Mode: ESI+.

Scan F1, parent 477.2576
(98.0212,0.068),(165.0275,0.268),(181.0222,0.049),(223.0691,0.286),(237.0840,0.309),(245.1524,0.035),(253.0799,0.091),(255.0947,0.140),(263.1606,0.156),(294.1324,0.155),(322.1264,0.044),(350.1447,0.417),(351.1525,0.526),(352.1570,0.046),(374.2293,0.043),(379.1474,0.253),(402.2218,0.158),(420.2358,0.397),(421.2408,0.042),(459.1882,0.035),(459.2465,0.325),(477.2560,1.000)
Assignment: Unknown. Retention time: 275 s.

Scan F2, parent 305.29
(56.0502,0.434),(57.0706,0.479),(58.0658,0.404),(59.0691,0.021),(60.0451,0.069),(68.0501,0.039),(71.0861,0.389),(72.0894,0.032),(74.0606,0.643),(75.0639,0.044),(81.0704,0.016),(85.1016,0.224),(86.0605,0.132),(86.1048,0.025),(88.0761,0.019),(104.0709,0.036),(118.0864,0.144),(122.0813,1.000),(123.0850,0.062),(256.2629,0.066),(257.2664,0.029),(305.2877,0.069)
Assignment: Fragments with one fitting formula: 118.0864 C5H12NO2+, 86.0605 C4H8NO+, 85.1016 C6H13+, 74.0606 C3H8NO+, 71.0861 C5H11+. Retention time: 275 s.

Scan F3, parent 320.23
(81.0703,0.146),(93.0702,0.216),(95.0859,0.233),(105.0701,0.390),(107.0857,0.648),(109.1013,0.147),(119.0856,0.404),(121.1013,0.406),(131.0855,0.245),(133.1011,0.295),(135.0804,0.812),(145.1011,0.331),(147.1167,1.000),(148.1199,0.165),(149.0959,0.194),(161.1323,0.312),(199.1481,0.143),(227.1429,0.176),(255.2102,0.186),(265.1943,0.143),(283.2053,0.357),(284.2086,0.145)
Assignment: The ion is C20H31O3+. What was isolated is the M+1 isotope of that ion. Confidence 0.91. Retention time: 276 s.

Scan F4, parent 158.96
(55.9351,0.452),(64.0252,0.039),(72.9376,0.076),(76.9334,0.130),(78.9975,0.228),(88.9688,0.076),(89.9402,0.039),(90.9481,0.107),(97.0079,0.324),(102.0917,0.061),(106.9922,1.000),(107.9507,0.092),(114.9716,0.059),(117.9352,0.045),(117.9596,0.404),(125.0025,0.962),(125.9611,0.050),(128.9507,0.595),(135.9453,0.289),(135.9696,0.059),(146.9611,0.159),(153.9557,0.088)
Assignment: Reads as calcium adduct ion (CaC4H2NO2Na+). Confidence 0.69. Retention time: 276 s.

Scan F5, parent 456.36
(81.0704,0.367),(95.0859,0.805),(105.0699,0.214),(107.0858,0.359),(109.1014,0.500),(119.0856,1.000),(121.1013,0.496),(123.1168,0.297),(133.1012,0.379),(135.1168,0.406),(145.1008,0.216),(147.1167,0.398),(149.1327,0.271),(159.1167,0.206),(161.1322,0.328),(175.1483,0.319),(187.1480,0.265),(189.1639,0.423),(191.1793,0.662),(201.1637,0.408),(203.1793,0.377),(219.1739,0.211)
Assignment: Fragments with one fitting formula: 159.1167 C12H15+, 149.1327 C11H17+, 147.1167 C11H15+, 135.1168 C10H15+, 133.1012 C10H13+, 123.1168 C9H15+, 119.0856 C9H11+, 109.1014 C8H13+, 107.0858 C8H11+, 105.0699 C8H9+, 95.0859 C7H11+, 81.0704 C6H9+. Retention time: 277 s.

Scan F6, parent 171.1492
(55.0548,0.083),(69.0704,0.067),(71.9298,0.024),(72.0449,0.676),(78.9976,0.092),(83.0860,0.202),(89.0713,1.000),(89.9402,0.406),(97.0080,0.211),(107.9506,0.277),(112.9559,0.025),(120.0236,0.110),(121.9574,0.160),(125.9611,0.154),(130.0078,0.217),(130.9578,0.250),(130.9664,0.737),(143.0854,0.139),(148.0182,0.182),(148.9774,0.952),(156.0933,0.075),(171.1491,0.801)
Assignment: Fragments with one fitting formula: 89.0713 C3H9N2O+, 83.0860 C6H11+, 72.0449 C3H6NO+, 69.0704 C5H9+, 55.0548 C4H7+. Retention time: 277 s.

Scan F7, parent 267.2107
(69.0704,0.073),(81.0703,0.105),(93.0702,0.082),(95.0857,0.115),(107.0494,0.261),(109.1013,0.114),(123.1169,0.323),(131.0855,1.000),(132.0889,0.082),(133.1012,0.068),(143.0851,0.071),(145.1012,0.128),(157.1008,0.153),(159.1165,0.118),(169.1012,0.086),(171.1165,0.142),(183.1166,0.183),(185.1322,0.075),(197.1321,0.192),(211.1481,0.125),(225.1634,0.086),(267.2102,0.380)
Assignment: Fragments with one fitting formula: 169.1012 C13H13+, 145.1012 C11H13+, 133.1012 C10H13+, 131.0855 C10H11+, 123.1169 C9H15+, 109.1013 C8H13+, 95.0857 C7H11+, 93.0702 C7H9+, 81.0703 C6H9+, 69.0704 C5H9+. Retention time: 278 s.

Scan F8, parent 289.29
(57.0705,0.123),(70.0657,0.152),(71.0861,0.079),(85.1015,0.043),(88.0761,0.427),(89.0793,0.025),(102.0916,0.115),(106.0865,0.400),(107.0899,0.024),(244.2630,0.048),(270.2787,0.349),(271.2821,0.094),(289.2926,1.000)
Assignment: Fragments with one fitting formula: 88.0761 C4H10NO+, 85.1015 C6H13+, 71.0861 C5H11+, 70.0657 C4H8N+, 57.0705 C4H9+. Often a marker: 70.0657 (proline immonium); isomers are possible. Retention time: 279 s.

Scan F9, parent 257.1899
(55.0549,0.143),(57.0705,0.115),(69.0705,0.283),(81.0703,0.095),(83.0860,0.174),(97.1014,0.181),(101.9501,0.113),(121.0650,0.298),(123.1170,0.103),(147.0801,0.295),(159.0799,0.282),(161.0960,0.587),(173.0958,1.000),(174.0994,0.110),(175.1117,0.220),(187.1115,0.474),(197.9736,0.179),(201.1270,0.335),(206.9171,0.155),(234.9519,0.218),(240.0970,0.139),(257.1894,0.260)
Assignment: Fragments with one fitting formula: 161.0960 C11H13O+, 123.1170 C9H15+, 121.0650 C8H9O+, 97.1014 C7H13+, 83.0860 C6H11+, 81.0703 C6H9+, 69.0705 C5H9+, 55.0549 C4H7+. Retention time: 279 s.

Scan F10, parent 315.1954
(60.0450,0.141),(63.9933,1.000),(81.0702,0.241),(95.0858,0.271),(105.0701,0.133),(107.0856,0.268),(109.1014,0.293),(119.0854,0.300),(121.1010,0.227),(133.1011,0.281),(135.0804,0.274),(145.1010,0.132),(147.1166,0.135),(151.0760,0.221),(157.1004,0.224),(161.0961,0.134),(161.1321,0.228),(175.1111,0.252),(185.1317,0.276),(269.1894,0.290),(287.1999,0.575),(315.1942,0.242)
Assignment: Fragments with one fitting formula: 151.0760 C9H11O2+, 147.1166 C11H15+, 145.1010 C11H13+, 135.0804 C9H11O+, 133.1011 C10H13+, 119.0854 C9H11+, 109.1014 C8H13+, 107.0856 C8H11+, 105.0701 C8H9+, 95.0858 C7H11+, 81.0702 C6H9+, 60.0450 C2H6NO+. Retention time: 280 s.

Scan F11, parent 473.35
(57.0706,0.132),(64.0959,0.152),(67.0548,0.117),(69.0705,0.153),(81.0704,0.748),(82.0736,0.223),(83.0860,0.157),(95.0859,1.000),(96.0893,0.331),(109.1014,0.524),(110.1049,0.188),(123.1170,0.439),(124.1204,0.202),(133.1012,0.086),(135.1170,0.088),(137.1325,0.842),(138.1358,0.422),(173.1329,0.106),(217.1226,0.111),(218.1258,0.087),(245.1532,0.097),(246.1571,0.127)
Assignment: Fragments with one fitting formula: 173.1329 C13H17+, 137.1325 C10H17+, 135.1170 C10H15+, 133.1012 C10H13+, 123.1170 C9H15+, 109.1014 C8H13+, 95.0859 C7H11+, 83.0860 C6H11+, 81.0704 C6H9+, 69.0705 C5H9+, 67.0548 C5H7+. Retention time: 281 s.

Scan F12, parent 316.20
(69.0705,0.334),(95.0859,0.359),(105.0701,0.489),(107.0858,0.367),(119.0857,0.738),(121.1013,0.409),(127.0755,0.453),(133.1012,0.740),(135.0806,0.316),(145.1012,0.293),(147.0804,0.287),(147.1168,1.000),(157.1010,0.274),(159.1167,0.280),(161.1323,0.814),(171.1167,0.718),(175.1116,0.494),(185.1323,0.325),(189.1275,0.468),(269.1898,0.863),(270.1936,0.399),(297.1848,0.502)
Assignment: Tentative composition C20H27O3+. What was isolated is the M+1 isotope of that ion. Confidence 0.86. Retention time: 282 s.

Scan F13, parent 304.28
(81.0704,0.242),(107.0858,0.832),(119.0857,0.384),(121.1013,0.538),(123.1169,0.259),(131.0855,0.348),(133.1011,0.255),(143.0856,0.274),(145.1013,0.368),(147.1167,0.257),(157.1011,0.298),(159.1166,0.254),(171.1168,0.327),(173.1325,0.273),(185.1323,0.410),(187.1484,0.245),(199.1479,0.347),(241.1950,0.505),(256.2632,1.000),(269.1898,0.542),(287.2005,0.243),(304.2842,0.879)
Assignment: Fragments with one fitting formula: 81.0704 C6H9+. Retention time: 282 s.

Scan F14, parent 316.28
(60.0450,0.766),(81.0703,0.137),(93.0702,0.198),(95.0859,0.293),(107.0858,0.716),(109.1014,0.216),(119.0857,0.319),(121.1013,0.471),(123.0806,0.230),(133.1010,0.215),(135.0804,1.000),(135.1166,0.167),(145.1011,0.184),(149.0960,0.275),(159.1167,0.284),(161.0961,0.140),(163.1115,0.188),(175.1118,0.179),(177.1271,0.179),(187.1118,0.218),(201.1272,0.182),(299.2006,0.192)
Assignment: Fragments with one fitting formula: 109.1014 C8H13+, 107.0858 C8H11+, 95.0859 C7H11+, 93.0702 C7H9+, 81.0703 C6H9+. Retention time: 283 s.

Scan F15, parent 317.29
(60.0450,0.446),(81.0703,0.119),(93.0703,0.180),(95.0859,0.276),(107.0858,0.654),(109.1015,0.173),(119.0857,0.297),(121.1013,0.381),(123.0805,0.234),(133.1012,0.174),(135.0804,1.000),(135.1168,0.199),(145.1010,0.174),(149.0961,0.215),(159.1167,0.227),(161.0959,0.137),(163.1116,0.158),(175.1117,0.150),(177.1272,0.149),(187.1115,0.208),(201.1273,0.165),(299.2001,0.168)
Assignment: Fragments with one fitting formula: 109.1015 C8H13+, 107.0858 C8H11+, 95.0859 C7H11+, 93.0703 C7H9+, 81.0703 C6H9+. Retention time: 284 s.

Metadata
Species: Euphorbiaceae
Mass spectrometer: Q-Exactive Plus
Preparation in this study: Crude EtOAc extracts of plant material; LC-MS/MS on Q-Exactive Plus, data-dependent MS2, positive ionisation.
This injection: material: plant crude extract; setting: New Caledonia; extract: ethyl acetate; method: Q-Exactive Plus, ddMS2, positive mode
Title: New Caledonian Euphorbiaceae part2
